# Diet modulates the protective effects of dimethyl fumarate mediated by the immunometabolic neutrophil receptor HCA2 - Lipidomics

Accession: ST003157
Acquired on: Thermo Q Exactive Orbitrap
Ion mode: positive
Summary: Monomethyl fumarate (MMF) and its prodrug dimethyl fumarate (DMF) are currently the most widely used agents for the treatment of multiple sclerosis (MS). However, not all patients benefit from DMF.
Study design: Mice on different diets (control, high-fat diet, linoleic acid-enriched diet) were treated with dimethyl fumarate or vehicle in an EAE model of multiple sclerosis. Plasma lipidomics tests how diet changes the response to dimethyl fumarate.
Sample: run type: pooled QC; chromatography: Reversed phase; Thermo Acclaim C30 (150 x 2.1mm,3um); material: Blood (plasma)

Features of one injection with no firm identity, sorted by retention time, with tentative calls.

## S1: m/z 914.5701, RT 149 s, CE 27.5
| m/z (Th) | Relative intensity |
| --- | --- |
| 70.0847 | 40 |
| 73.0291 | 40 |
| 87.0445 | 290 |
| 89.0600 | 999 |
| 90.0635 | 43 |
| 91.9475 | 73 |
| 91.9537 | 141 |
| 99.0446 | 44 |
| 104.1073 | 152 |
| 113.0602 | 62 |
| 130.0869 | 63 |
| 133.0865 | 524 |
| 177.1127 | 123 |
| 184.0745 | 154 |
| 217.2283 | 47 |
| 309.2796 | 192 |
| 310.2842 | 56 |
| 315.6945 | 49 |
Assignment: Low-mass fragments fit 104.1073 C5H14NO+, 89.0600 C4H9O2+, 87.0445 C4H7O2+. Often a marker: 104.1073 (choline), 89.0600 (polyethylene glycol unit); isomers are possible.

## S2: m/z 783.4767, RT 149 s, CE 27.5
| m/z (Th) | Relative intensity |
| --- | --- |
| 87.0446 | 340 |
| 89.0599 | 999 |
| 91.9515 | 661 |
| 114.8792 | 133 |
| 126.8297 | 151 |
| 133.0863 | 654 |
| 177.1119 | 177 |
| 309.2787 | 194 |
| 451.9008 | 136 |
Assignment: Low-mass fragments fit 89.0599 C4H9O2+, 87.0446 C4H7O2+. Often a marker: 89.0599 (polyethylene glycol unit); isomers are possible.

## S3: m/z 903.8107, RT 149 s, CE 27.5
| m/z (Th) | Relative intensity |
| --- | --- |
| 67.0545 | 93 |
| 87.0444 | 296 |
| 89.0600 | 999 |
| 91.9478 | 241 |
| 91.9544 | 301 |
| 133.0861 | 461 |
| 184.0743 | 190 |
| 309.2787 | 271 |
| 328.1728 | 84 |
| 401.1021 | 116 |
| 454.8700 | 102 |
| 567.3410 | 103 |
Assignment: Low-mass fragments fit 89.0600 C4H9O2+, 87.0444 C4H7O2+, 67.0545 C5H7+. Often a marker: 89.0600 (polyethylene glycol unit); isomers are possible.

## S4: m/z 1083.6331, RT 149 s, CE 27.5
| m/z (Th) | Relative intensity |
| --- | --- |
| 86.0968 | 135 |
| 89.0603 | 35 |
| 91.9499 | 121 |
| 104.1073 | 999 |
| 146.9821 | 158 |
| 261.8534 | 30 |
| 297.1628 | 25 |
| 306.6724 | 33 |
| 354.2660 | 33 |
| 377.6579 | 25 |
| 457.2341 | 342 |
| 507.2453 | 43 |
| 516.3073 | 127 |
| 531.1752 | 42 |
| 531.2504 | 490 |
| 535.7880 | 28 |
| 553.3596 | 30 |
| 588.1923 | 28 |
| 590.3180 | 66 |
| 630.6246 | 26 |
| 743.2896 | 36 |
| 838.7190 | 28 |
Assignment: Low-mass fragments fit 104.1073 C5H14NO+, 86.0968 C5H12N+. Often a marker: 104.1073 (choline); isomers are possible.

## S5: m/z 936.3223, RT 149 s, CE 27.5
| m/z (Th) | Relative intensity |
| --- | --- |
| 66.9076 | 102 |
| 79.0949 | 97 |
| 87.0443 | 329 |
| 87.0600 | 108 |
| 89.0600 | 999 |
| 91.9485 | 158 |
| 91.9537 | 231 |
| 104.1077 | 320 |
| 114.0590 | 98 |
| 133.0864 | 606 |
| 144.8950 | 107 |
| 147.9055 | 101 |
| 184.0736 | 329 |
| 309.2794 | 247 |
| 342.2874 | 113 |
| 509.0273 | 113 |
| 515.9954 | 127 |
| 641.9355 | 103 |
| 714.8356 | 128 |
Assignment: Low-mass fragments fit 104.1077 C5H14NO+, 89.0600 C4H9O2+, 87.0443 C4H7O2+. Often a marker: 104.1077 (choline), 89.0600 (polyethylene glycol unit); isomers are possible. The spectrum may be mixed.

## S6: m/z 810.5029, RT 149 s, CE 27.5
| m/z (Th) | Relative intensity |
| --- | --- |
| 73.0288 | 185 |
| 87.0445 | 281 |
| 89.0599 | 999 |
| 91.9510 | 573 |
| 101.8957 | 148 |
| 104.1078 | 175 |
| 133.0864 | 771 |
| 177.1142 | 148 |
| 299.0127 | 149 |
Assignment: Low-mass fragments fit 104.1078 C5H14NO+, 89.0599 C4H9O2+, 87.0445 C4H7O2+, 73.0288 C3H5O2+. Often a marker: 104.1078 (choline), 89.0599 (polyethylene glycol unit); isomers are possible.

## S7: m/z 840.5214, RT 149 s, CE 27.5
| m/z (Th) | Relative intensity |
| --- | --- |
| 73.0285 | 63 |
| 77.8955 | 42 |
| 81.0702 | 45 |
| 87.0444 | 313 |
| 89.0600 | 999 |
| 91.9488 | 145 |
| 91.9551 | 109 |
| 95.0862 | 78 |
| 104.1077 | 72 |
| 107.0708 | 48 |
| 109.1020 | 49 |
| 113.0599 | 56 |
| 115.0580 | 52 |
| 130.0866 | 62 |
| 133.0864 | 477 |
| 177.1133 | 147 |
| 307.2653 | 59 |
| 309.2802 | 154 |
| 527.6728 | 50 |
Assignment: Low-mass fragments fit 104.1077 C5H14NO+, 95.0862 C7H11+, 89.0600 C4H9O2+, 87.0444 C4H7O2+, 73.0285 C3H5O2+. Often a marker: 89.0600 (polyethylene glycol unit); isomers are possible. The spectrum may be mixed.

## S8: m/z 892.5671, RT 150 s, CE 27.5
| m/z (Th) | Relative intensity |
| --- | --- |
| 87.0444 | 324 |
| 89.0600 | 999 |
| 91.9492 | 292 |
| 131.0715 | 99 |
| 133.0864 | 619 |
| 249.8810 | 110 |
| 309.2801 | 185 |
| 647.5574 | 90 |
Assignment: Low-mass fragments fit 131.0715 C6H11O3+, 89.0600 C4H9O2+, 87.0444 C4H7O2+. Often a marker: 89.0600 (polyethylene glycol unit); isomers are possible. The spectrum may be mixed.
